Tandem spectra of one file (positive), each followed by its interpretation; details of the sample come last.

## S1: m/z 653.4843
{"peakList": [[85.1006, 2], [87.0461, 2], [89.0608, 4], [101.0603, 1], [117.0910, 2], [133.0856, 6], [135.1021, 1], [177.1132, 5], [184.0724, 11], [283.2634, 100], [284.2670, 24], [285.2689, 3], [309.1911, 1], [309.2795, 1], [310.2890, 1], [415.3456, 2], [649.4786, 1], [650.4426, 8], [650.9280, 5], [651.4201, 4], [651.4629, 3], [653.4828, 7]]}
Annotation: Tentative composition C34H69O11+. A better scan would help confirm this. RT = 7.3 min.
Peaks:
133.0856 C6H13O3+
184.0724 C9H12O4+•
283.2634 C18H35O2+
653.4828 C34H69O11+ precursor

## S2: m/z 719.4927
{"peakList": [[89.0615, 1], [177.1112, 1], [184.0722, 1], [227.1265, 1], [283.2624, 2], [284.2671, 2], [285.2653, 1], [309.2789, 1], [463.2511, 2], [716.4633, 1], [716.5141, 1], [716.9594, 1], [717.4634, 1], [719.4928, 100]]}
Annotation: Tentative composition C36H72NaO12+. A better scan would help confirm this. RT = 7.3 min.
Peaks:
177.1112 C8H17O4+
184.0722 C9H12O4+•
227.1265 C12H19O4+
283.2624 C18H35O2+
309.2789 C20H37O2+
463.2511 C20H40NaO10+
719.4928 C36H72NaO12+ precursor
Structure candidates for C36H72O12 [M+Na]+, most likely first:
CCCCCCCCCCCCCCCC(=O)OCCOCCOCCOCCOCCOCCOCCOCCOCCOCCO 0.26
none of these 0.74

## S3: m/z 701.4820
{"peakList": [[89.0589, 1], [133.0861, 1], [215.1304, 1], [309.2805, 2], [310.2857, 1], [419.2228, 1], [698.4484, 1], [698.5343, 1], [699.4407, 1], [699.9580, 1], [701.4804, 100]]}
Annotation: Tentative composition C36H70NaO11+. RT = 7.5 min

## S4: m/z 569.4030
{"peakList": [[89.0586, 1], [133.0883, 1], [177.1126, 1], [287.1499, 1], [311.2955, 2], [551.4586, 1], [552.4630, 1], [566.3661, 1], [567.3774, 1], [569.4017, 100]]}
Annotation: Tentative composition C30H58NaO8+. A better scan would help confirm this. RT = 7.5 min

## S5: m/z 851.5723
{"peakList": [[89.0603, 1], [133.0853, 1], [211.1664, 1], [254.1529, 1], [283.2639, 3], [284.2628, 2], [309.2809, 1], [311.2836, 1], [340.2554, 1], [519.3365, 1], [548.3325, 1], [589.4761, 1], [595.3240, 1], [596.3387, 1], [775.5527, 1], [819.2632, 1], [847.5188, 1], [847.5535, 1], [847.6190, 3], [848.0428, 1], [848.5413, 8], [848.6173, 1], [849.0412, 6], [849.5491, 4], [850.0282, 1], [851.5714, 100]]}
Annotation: Tentative composition C42H84NaO15+. This ion alone may not settle the call. RT = 7.2 min

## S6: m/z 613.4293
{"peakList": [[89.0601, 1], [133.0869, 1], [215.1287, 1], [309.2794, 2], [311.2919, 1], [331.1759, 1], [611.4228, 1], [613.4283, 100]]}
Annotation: The ion is C32H62NaO9+. A better scan would help confirm this. RT = 7.5 min

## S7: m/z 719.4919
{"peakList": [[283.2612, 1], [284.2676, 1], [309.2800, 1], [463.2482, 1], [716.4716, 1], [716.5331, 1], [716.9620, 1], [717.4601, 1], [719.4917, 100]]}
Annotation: Tentative composition C36H72NaO12+. A better scan would help confirm this. RT = 7.3 min

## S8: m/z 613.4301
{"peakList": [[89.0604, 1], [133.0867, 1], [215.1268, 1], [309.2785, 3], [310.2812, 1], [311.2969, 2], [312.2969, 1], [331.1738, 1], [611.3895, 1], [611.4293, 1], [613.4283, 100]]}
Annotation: Ion C32H62NaO9+, likely [M+Na]+ of C32H62O9; structure open. RT = 7.5 min.
Peaks:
215.1268 C11H19O4+
309.2785 C20H37O2+
331.1738 C16H27O7+
613.4283 C32H62NaO9+ precursor
Structure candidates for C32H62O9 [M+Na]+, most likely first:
CCCCCCCCC=CCCCCCCCC(=O)OCCOCCOCCOCCOCCOCCOCCO (in silico) 0.19
none of these 0.81

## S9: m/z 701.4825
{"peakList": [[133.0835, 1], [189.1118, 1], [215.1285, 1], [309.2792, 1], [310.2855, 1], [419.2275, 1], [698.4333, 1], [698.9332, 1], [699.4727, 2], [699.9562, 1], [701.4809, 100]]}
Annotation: Tentative composition C36H70NaO11+. RT = 7.5 min

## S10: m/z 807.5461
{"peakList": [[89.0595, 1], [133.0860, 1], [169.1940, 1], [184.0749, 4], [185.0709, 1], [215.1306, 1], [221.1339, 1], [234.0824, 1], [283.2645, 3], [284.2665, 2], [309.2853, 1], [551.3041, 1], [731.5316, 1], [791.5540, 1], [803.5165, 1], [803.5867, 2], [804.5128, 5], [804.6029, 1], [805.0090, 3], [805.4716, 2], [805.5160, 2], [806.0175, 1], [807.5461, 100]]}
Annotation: By mass alone: 133.0860 C6H13O3+, 89.0595 C4H9O2+. Formula: undetermined. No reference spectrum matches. RT = 7.3 min

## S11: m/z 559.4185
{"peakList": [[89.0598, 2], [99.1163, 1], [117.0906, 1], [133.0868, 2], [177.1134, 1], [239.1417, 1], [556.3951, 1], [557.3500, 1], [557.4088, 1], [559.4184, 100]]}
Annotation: Tentative composition C29H60NaO8+. A better scan would help confirm this. RT = 7.2 min

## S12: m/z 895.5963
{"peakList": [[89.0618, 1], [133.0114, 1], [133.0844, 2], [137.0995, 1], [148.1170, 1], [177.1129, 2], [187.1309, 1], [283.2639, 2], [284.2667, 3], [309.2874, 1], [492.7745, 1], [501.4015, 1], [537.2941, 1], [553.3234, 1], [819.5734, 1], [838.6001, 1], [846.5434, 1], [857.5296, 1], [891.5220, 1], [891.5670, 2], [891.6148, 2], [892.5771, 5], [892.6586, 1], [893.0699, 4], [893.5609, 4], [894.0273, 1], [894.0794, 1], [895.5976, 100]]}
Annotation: Tentative composition C44H88NaO16+. This ion alone may not settle the call. RT = 7.2 min

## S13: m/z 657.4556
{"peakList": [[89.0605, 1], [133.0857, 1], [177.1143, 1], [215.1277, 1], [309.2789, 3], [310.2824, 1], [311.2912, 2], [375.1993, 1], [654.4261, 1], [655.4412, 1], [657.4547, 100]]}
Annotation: Tentatively CCCCCCCCC=CCCCCCCCC(=O)OCCOCCOCCOCCOCCOCCOCCOCCO or a related isomer (C34H66O10, [M+Na]+). RT = 7.5 min.
Peaks:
215.1277 C11H19O4+
309.2789 C20H37O2+
657.4547 C34H66NaO10+ precursor
Structure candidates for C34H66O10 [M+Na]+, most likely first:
CCCCCCCCC=CCCCCCCCC(=O)OCCOCCOCCOCCOCCOCCOCCOCCO 0.69
none of these 0.31

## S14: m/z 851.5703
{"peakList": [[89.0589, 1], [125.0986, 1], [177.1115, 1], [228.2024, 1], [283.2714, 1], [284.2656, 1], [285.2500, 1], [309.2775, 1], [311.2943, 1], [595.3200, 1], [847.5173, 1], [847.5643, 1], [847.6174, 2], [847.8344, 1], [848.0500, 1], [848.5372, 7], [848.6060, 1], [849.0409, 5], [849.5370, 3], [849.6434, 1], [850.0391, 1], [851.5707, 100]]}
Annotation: Tentative composition C42H84NaO15+. This ion alone may not settle the call. RT = 7.3 min

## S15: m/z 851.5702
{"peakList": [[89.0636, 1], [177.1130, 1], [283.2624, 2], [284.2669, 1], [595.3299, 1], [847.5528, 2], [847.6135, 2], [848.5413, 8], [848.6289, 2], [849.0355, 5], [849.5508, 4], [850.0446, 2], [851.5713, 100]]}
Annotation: Tentative composition C42H84NaO15+. This ion alone may not settle the call. RT = 7.2 min

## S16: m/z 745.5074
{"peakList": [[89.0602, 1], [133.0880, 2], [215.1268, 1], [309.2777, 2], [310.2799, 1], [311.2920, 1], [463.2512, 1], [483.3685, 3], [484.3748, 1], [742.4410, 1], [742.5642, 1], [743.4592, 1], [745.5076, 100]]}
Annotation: Tentative composition C38H74NaO12+. RT = 7.4 min.
Peaks:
89.0602 C4H9O2+
215.1268 C11H19O4+
309.2777 C20H37O2+
483.3685 C28H51O6+
745.5076 C38H74NaO12+ precursor
Structure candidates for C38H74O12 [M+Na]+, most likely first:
CCCCCCCCC=CCCCCCCCC(=O)OCCOCCOCCOCCOCCOCCOCCOCCOCCOCCO (in silico) 0.22
none of these 0.78

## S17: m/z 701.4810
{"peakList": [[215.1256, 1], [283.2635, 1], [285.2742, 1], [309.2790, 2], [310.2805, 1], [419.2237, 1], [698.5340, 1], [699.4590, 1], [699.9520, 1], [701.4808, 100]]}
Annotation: Tentatively CCCCCCCCC=CCCCCCCCC(=O)OCCOCCOCCOCCOCCOCCOCCOCCOCCO or a related isomer (C36H70O11, [M+Na]+). RT = 7.4 min.
Peaks:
215.1256 C9H20NaO4+
283.2635 C18H35O2+
309.2790 C20H37O2+
419.2237 C18H36NaO9+
701.4808 C36H70NaO11+ precursor
Structure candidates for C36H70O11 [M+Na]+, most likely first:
CCCCCCCCC=CCCCCCCCC(=O)OCCOCCOCCOCCOCCOCCOCCOCCOCCO 0.61
none of these 0.39

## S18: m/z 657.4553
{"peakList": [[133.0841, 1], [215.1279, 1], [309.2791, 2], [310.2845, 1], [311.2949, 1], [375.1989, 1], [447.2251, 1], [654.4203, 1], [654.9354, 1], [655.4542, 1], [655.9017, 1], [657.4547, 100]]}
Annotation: Tentatively CCCCCCCCC=CCCCCCCCC(=O)OCCOCCOCCOCCOCCOCCOCCOCCO or a related isomer (C34H66O10, [M+Na]+). RT = 7.5 min.
Peaks:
215.1279 C11H19O4+
309.2791 C20H37O2+
311.2949 C20H39O2+
657.4547 C34H66NaO10+ precursor
Structure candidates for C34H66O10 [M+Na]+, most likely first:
CCCCCCCCC=CCCCCCCCC(=O)OCCOCCOCCOCCOCCOCCOCCOCCO 0.62
none of these 0.38

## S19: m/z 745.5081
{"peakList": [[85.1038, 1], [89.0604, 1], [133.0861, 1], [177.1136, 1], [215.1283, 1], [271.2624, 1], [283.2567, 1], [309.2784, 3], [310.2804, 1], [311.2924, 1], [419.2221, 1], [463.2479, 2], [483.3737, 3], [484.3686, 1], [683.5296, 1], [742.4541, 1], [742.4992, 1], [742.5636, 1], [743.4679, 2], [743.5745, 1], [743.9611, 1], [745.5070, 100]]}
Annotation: Tentative composition C38H74NaO12+. A better scan would help confirm this. RT = 7.4 min
